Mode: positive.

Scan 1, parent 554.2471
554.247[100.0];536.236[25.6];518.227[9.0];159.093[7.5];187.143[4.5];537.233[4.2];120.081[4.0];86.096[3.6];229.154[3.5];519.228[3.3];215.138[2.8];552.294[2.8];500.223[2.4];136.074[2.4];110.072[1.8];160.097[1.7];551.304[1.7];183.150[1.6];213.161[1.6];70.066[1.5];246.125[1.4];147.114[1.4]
Mass differences fit H2O to 536.236, 2 H2O to 518.227. Low-mass fragments fit 120.081 C8H10N+, 86.096 C5H12N+. No formula scored well. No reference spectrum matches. Retention time: 4.6 min.

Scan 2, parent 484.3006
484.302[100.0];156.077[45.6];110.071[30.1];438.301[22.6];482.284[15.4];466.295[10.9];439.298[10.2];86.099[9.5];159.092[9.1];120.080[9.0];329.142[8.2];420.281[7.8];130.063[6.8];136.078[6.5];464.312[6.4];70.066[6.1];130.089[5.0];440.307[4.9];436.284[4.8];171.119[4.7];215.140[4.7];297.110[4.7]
Low-mass fragments fit 159.092 C10H11N2+, 156.077 C6H10N3O2+, 120.080 C8H10N+, 110.071 C5H8N3+. No formula scored well. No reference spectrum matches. Retention time: 4.4 min.

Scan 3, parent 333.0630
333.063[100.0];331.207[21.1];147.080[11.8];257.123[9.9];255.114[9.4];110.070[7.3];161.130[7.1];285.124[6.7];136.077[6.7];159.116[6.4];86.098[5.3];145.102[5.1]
The ion is C12H14N4NaO4S+. This ion alone may not settle the call. Retention time: 4.5 min.

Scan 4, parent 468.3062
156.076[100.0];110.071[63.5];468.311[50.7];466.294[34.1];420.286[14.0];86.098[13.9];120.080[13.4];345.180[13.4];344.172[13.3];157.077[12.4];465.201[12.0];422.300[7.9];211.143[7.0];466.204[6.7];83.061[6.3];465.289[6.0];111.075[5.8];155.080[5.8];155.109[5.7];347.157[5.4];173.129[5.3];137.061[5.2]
Low-mass fragments fit 156.076 C6H10N3O2+, 110.071 C5H8N3+. No formula scored well. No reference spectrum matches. Retention time: 4.5 min.

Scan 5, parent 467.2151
467.215[100.0] "C24H32N2NaO6+ precursor";110.072[25.0];156.077[22.7];86.096[10.5] "C5H12N+";120.080[8.8] "C8H10N+";130.064[6.6];159.091[6.4] "C10H11N2+";415.042[5.7];465.237[5.7];376.121[5.5];464.223[4.8];136.074[4.7];244.093[4.3] "C11H16O6+•";464.293[4.2];215.140[4.1];107.051[3.6];465.297[3.6];223.154[3.5] "C10H23O5+";219.103[3.4];373.164[3.3];390.124[3.3];343.131[3.2]
[M+Na]+ of C24H32N2O6; best candidate, uncertain: JBIR-94, COc1cc(CCC(=O)NCCCCNC(=O)CCc2ccc(O)c(OC)c2)ccc1O. This ion alone may not settle the call. Retention time: 4.3 min.

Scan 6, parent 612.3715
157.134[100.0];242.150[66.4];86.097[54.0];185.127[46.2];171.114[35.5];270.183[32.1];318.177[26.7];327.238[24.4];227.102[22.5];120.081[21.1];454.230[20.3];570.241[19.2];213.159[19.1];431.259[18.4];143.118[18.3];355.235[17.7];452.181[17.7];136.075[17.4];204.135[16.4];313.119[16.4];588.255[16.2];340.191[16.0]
Low-mass fragments fit 157.134 C8H17N2O+, 143.118 C7H15N2O+, 120.081 C8H10N+, 86.097 C5H12N+. No formula scored well. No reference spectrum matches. Retention time: 4.4 min.

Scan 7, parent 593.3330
343.165[100.0] "C19H23N2O4+";344.172[84.9] "C19H24N2O4+•";593.333[30.1] "C33H45N4O6+ precursor";468.250[19.5] "C26H34N3O5+";345.176[17.9];469.256[15.1] "C26H35N3O5+•";591.318[11.8];466.234[5.0] "C26H32N3O5+";467.241[4.7];470.260[4.4];346.178[2.1];554.246[1.5];271.144[1.1];285.159[1.1]
Likely formula C33H44N4O6 ([M+H]+, ion C33H45N4O6+). Retention time: 4.6 min.
Ranked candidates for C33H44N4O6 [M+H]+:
CCC1=C(C)C(=O)NC1CC1=NC(=Cc2[nH]c(CC3NC(=O)C(CC)C3C)c(C)c2CCC(=O)O)C(CCC(=O)O)=C1C (in silico) (0.12)
CCC=C(C)C(Cc1[nH]c(C=C2N=C(CC3NC(=O)C(C)=C3CC)C(C)=C2CCC(=O)O)c(CCC(=O)O)c1C)NC=O (0.04)
none of these (0.84)

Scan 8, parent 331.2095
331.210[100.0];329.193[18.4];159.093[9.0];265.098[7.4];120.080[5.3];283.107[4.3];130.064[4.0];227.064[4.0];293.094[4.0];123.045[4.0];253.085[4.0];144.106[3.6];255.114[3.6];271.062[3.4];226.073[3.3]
Low-mass fragments fit 123.045 C7H7O2+, 120.080 C8H10N+. No formula scored well. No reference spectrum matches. Retention time: 4.4 min.

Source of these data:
Source: Mus musculus
Mass spectrometer: maXis
Preparation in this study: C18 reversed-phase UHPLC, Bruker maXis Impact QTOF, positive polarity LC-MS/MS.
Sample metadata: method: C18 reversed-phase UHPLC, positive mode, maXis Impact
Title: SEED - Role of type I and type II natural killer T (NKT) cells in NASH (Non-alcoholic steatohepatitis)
